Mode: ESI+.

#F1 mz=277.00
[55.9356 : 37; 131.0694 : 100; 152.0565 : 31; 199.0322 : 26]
Reads as inorganic or metal-containing ion. This scan alone may not settle the call. (p = 0.78). Retention time: 442 s.

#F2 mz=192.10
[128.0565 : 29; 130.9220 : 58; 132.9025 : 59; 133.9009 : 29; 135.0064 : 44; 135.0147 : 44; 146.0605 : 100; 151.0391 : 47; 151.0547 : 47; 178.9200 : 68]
Reads as inorganic or metal-containing ion. This scan alone may not settle the call. (p = 0.78). Retention time: 441 s.

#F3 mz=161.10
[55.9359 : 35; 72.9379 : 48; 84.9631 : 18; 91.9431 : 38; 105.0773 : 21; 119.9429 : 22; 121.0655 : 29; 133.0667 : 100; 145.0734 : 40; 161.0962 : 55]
Reads as inorganic or metal-containing ion. This scan alone may not settle the call. (p = 0.78). Retention time: 442 s.

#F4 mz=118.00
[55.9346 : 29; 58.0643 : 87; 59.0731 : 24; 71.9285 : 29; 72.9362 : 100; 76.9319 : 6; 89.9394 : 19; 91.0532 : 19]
Reads as inorganic or metal-containing ion. (p = 0.80). Retention time: 442 s.

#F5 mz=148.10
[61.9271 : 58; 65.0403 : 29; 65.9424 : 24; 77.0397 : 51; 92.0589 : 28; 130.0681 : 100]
Reads as inorganic or metal-containing ion. This scan alone may not settle the call. (p = 0.78). Retention time: 441 s.

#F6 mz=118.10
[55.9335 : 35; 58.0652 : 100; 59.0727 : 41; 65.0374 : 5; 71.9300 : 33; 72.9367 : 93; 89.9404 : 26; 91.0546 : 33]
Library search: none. No formula scored well. Retention time: 441 s.

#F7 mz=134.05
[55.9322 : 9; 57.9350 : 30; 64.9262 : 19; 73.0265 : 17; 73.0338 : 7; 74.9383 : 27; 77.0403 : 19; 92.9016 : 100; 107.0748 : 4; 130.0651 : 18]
Reads as inorganic or metal-containing ion. (p = 0.80). Retention time: 441 s.

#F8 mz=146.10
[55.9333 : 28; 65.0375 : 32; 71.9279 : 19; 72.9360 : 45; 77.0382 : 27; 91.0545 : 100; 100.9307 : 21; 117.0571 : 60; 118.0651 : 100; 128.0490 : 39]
Reads as inorganic or metal-containing ion. This scan alone may not settle the call. (p = 0.78). Retention time: 441 s.

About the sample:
Instrument: ABI Sciex 5600 TripleTOF
Study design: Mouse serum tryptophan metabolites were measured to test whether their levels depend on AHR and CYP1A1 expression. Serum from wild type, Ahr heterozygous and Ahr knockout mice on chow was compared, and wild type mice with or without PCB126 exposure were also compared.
Run type: standard
Sample: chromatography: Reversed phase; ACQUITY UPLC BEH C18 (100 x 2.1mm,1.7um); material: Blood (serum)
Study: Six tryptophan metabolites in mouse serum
